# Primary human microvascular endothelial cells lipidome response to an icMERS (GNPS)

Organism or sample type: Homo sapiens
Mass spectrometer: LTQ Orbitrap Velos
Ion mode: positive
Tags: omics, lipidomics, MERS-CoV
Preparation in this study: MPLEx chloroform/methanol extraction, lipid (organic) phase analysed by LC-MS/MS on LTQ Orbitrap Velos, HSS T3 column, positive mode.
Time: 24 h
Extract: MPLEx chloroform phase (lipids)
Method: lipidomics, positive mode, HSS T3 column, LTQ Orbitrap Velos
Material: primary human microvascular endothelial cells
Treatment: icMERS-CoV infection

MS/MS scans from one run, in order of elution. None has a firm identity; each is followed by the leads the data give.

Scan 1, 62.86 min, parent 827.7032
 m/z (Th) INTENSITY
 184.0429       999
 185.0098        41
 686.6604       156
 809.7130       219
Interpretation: Ion formula probably C48H95N2O8+. A better scan would help confirm this. Much of the strong signal is not assigned to this ion.

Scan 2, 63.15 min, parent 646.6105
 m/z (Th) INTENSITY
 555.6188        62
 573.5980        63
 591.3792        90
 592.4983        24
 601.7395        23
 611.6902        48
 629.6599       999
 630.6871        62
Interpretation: Ion formula probably C42H80NO3+. A better scan would help confirm this. Much of the strong signal is not assigned to this ion.

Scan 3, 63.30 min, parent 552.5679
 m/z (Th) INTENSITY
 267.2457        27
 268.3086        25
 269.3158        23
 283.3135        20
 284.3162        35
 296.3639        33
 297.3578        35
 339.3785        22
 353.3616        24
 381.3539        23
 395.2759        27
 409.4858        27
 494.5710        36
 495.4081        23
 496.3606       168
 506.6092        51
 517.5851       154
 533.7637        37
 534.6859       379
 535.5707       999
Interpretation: Ion formula probably C36H74NO2+. A better scan would help confirm this.

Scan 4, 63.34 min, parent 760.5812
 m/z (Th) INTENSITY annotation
 184.0284       999 C8H9O3P+•
 283.2534       217
 311.3000       268
 364.2345        46
 365.2756        38
 366.2236        28
 392.3002        25
 393.3022        33
 394.3287        21
 446.3779        23
 447.3412        55
 448.3633        45
 619.6233       131
 741.7697        37
 742.7193       137
 743.7050        35
Interpretation: Likely the lipid PC 34:1 (C42H82NO8P, [M+H]+).

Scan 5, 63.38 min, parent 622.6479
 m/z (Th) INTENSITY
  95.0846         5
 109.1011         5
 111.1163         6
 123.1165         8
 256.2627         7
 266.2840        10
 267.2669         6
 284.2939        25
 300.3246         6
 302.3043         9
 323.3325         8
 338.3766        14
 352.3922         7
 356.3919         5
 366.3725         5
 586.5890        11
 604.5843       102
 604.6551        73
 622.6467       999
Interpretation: Ion formula probably C41H84NO2+. A better scan would help confirm this.

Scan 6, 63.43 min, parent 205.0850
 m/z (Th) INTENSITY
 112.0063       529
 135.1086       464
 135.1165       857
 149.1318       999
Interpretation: Ion formula probably C12H13O3+. A better scan would help confirm this.

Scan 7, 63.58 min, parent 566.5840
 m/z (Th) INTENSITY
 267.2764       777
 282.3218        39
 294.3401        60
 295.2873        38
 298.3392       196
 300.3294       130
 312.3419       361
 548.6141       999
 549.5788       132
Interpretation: Composition C37H76NO2+; not identified further. A better scan would help confirm this. Much of the strong signal is not assigned to this ion.

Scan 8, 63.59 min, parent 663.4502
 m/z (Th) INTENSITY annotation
 439.2020        58 C26H32O4P+
 495.2641       795 C30H40O4P+ loss of C12H24
 551.3270       999 C34H48O4P+ loss of C8H16
 607.3892       533 C38H56O4P+ loss of C4H8
 663.4521       139 C42H64O4P+ (precursor)
Interpretation: [M+H]+ of C42H63O4P; probably Tris(2,4-di-tert-butylphenyl)phosphate, CC(C)(C)c1ccc(OP(=O)(Oc2ccc(C(C)(C)C)cc2C(C)(C)C)Oc2ccc(C(C)(C)C)cc2C(C)(C)C)c(C(C)(C)C)c1 or a near isomer.
Chance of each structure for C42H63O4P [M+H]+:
  Tris(2,4-di-tert-butylphenyl)phosphate, CC(C)(C)c1ccc(OP(=O)(Oc2ccc(C(C)(C)C)cc2C(C)(C)C)Oc2ccc(C(C)(C)C)cc2C(C)(C)C)c(C(C)(C)C)c1, p=40%
  tris(3,5-ditert-butylphenyl) phosphate, CC(C)(C)c1cc(OP(=O)(Oc2cc(C(C)(C)C)cc(C(C)(C)C)c2)Oc2cc(C(C)(C)C)cc(C(C)(C)C)c2)cc(C(C)(C)C)c1, p=4%
  other, p=56%

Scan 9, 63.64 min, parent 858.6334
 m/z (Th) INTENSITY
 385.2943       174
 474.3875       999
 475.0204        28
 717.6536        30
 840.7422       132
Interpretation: Composition C51H89NO7P+; not identified further. A better scan would help confirm this.

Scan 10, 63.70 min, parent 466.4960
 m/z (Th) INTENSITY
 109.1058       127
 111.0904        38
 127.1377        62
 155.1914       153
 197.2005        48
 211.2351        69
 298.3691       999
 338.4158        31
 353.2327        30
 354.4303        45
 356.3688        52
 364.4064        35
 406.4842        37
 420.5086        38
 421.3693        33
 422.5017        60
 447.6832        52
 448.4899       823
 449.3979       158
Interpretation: Composition C31H64NO+; not identified further. A better scan would help confirm this.

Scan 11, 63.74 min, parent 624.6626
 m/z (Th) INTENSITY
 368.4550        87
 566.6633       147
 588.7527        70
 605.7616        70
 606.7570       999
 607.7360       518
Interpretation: Reads as inorganic or metal-containing ion.

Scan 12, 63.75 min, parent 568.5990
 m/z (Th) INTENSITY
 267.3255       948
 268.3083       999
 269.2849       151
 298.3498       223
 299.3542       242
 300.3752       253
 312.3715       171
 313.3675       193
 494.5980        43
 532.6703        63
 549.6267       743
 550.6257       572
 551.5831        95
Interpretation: Ion formula probably C37H78NO2+. A better scan would help confirm this.

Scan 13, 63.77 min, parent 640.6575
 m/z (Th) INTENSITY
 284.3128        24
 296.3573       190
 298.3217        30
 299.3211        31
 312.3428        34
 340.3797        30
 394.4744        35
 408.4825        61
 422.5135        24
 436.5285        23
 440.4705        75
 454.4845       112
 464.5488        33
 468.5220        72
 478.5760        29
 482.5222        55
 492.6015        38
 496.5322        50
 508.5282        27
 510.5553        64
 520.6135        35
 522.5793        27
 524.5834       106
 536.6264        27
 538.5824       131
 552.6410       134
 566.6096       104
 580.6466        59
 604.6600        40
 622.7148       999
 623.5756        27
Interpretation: Reads as inorganic or metal-containing ion.

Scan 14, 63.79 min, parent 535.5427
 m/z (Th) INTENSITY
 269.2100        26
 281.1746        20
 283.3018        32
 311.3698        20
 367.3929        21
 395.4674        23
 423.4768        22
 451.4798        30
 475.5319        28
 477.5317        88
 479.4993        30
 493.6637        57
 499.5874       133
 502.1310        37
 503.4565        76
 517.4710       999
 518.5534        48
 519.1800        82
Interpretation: Ion formula probably C36H71O2+. A better scan would help confirm this.

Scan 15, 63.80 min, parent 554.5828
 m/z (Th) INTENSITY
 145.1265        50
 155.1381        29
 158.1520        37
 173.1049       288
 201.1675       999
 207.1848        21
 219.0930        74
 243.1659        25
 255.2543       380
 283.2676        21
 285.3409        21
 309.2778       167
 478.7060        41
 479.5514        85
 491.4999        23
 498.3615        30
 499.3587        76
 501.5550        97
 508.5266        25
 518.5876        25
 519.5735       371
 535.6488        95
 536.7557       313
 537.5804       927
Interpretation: Ion formula probably C36H76NO2+. A better scan would help confirm this.

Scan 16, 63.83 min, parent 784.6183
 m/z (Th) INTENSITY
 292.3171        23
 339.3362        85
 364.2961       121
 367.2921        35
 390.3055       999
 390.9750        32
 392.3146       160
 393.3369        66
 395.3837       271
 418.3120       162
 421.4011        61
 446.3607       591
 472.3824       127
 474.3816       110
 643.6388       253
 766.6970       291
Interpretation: Ion formula probably C45H87NO7P+.
